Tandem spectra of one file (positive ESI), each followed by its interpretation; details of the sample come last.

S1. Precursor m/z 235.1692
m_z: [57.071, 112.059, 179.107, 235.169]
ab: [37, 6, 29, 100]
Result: Tentatively 3,5-Ditert-butyl-4-hydroxybenzaldehyde, CC(C)(C)c1cc(C=O)cc(C(C)(C)C)c1O or a related isomer (C15H22O2, [M+H]+). Confidence 0.52. RT = 413 s.
Peaks: 57.071 C4H9+ | 179.107 C11H15O2+ | 235.169 C15H23O2+ precursor
Chance of each structure for C15H22O2 [M+H]+: 48% 3,5-Ditert-butyl-4-hydroxybenzaldehyde, CC(C)(C)c1cc(C=O)cc(C(C)(C)C)c1O | 16% 3,5-Di-tert-butylsalicylaldehyde, CC(C)(C)c1cc(C=O)c(O)c(C(C)(C)C)c1 | 3% 2,4-ditert-butyl-3-hydroxybenzaldehyde, CC(C)(C)c1ccc(C=O)c(C(C)(C)C)c1O | 33% something else

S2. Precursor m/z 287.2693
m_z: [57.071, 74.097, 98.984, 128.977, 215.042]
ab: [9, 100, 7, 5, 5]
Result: Ion C16H35N2O2+, likely [M+H]+ of C16H34N2O2; structure open. Confidence 0.78. RT = 424 s.
Peaks: 57.071 C4H9+ | 74.097 C4H12N+

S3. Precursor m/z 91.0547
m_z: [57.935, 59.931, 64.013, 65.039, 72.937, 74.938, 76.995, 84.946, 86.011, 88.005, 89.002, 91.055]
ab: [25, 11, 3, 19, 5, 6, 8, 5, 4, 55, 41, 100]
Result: Best ion formula, uncertain: C7H7+. The call may need more than this one scan. Some main peaks are unassigned, so the spectrum may be mixed. RT = 425 s

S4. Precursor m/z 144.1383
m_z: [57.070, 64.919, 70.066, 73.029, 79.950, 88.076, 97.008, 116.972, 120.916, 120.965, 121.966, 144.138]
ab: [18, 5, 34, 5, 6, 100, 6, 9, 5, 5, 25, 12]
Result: [M+H]+ of C8H17NO; best candidate, uncertain: Valnoctamide, CCC(C)C(CC)C(N)=O. A better scan would help confirm this. Confidence 0.57. RT = 426 s.
Peaks: 57.070 C4H9+ | 70.066 C4H8N+ | 88.076 C4H10NO+ | 144.138 C8H18NO+ precursor
Chance of each structure for C8H17NO [M+H]+: 57% Valnoctamide, CCC(C)C(CC)C(N)=O | 4% 1-tert-butylpyrrolidin-3-ol, CC(C)(C)N1CCC(O)C1 | 39% something else

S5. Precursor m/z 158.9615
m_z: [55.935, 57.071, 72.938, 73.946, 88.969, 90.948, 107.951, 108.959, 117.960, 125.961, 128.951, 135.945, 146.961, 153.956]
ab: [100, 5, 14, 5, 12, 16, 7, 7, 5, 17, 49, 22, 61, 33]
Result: Reads as inorganic or metal-containing ion. Confidence 0.80. RT = 452 s

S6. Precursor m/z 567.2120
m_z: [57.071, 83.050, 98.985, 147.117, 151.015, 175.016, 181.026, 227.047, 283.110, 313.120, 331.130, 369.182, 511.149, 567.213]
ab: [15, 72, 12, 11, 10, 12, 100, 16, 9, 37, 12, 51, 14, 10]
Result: Tentative formulas, best first: C29H37NaO8P+ 0.09. Losses from the precursor: C4H8 to 511.149. Fragments with one fitting formula: 147.117 C11H15+, 83.050 C5H7O+, 57.071 C4H9+. RT = 526 s

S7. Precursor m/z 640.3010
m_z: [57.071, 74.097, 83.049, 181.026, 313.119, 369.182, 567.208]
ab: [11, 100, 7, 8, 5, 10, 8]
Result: Fragments with one fitting formula: 83.049 C5H7O+, 74.097 C4H12N+, 57.071 C4H9+. RT = 526 s

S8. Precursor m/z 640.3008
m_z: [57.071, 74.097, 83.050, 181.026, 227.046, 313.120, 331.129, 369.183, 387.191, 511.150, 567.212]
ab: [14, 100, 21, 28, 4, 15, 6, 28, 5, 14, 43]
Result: Fragments with one fitting formula: 83.050 C5H7O+, 74.097 C4H12N+, 57.071 C4H9+. RT = 549 s

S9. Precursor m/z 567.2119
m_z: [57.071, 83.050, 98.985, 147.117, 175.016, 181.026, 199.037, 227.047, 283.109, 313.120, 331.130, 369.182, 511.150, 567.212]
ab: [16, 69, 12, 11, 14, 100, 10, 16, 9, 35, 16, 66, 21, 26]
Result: Losses from the precursor: C4H8 to 511.150. Fragments with one fitting formula: 147.117 C11H15+, 83.050 C5H7O+, 57.071 C4H9+. RT = 550 s

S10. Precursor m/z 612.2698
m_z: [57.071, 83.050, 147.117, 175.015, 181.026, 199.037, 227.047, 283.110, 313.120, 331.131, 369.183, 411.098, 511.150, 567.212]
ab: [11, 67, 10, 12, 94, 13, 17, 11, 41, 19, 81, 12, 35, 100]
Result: Tentative formulas, best first: C33H39N3NaO7+ 0.15. Losses from the precursor: C2H7N to 567.212. Fragments with one fitting formula: 147.117 C11H15+, 83.050 C5H7O+, 57.071 C4H9+. RT = 550 s

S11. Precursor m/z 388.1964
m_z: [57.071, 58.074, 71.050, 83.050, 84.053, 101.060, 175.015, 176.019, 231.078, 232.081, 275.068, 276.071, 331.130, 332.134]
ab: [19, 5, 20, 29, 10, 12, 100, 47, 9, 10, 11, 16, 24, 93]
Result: Losses from the precursor: C4H8 to 332.134. Fragments with one fitting formula: 101.060 C5H9O2+, 83.050 C5H7O+, 71.050 C4H7O+, 57.071 C4H9+. RT = 573 s

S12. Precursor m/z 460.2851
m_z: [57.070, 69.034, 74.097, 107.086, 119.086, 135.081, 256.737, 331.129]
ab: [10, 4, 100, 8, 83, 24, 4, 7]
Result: Tentative formulas, best first: C30H38NO3+ 0.89. The first would be C30H37NO3 as [M+H]+. If C30H38NO3+: fragment formulas: 135.081 C9H11O+, 119.086 C9H11+, 107.086 C8H11+, 74.097 C4H12N+, 69.034 C4H5O+, 57.070 C4H9+. RT = 593 s

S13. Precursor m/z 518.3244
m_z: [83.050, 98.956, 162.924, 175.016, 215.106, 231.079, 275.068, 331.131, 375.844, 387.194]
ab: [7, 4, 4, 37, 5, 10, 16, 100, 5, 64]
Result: Tentative formulas, best first: C26H49NO7P+ 0.77. The first would be C26H48NO7P as [M+H]+. If C26H49NO7P+: fragments: 387.194 C19H32O6P+, 331.131 C15H24O6P+, 275.068 C11H16O6P+, 231.079 C10H16O4P+, 175.016 C6H8O4P+, 83.050 C5H7O+. RT = 618 s

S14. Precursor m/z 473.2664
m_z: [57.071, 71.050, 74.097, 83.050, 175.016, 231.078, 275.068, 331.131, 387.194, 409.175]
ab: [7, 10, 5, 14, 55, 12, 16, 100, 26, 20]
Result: Tentative formulas, best first: C24H42O7P+ 0.53; C29H38NaO4+ 0.13. The first would be C24H41O7P as [M+H]+. If C24H42O7P+: fragment formulas: 387.194 C19H32O6P+, 331.131 C15H24O6P+, 275.068 C11H16O6P+, 231.078 C10H16O4P+, 175.016 C6H8O4P+, 83.050 C5H7O+, 71.050 C4H7O+, 57.071 C4H9+. RT = 619 s

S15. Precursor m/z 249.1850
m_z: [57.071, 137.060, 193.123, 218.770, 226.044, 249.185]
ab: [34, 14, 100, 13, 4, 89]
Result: [M+H]+ of C16H24O2; probably 3',5'-Bis(tert-butyl)-4'-hydroxyacetophenone, CC(=O)c1cc(C(C)(C)C)c(O)c(C(C)(C)C)c1 or a near isomer. Confidence 0.71. RT = 632 s.
Peaks: 57.071 C4H9+ | 137.060 C8H9O2+ | 193.123 C12H17O2+ | 249.185 C16H25O2+ precursor
Chance of each structure for C16H24O2 [M+H]+: 38% 3',5'-Bis(tert-butyl)-4'-hydroxyacetophenone, CC(=O)c1cc(C(C)(C)C)c(O)c(C(C)(C)C)c1 | 3% 1-(3,5-ditert-butyl-2-hydroxyphenyl)ethanone, CC(=O)c1cc(C(C)(C)C)cc(C(C)(C)C)c1O | 3% 7-tert-butyl-2,2,8-trimethyl-3,4-dihydrochromen-6-ol, Cc1c2c(cc(O)c1C(C)(C)C)CCC(C)(C)O2 | 56% something else

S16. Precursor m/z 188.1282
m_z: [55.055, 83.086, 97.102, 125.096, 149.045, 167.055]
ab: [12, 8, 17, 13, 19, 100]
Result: The ion is C9H18NO3+. Some main peaks are unassigned, so the spectrum may be mixed. RT = 658 s

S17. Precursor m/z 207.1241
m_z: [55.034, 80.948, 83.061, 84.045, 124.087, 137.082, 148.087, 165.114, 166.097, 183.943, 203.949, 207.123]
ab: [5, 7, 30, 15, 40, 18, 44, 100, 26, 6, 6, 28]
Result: Ion C10H15N4O+, likely [M+H]+ of C10H14N4O; structure open. Confidence 0.80. RT = 763 s.
Peaks: 83.061 C4H7N2+ | 84.045 C4H6NO+ | 124.087 C6H10N3+ | 137.082 C6H9N4+ | 148.087 C8H10N3+ | 165.114 C8H13N4+ | 166.097 C8H12N3O+ | 207.123 C10H15N4O+ precursor

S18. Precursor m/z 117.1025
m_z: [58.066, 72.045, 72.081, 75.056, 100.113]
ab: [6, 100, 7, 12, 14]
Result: Ion C5H13N2O+, likely [M+H]+ of C5H12N2O; structure open. Confidence 0.86. RT = 861 s.
Peaks: 58.066 C3H8N+ | 72.045 C3H6NO+ | 72.081 C4H10N+ | 75.056 C2H7N2O+

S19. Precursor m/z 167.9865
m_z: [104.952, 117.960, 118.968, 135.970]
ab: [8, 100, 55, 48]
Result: Reads as inorganic or metal-containing ion. Confidence 0.80. RT = 873 s

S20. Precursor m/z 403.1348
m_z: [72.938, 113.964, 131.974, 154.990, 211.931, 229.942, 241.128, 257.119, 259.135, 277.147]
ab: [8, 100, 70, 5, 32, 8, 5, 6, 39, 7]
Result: Likely iron adduct ion: FeC16H31N2O4S+. Confidence 0.83. RT = 876 s

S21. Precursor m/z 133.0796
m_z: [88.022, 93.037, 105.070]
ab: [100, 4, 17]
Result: [M+H]+ of C5H12N2S; best candidate, uncertain: Tetramethylthiourea, CN(C)C(=S)N(C)C. Confidence 0.62. RT = 1080 s.
Peaks: 88.022 C3H6NS+
Chance of each structure for C5H12N2S [M+H]+: 62% Tetramethylthiourea, CN(C)C(=S)N(C)C | 4% N,N'-Diethylthiourea, CCNC(=S)NCC | 34% something else

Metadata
Mass spectrometer: Q Exactive HF
Preparation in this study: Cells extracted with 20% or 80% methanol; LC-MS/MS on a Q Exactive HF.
Medium: BG11
Run type: medium control
Extract: 80% methanol
Study: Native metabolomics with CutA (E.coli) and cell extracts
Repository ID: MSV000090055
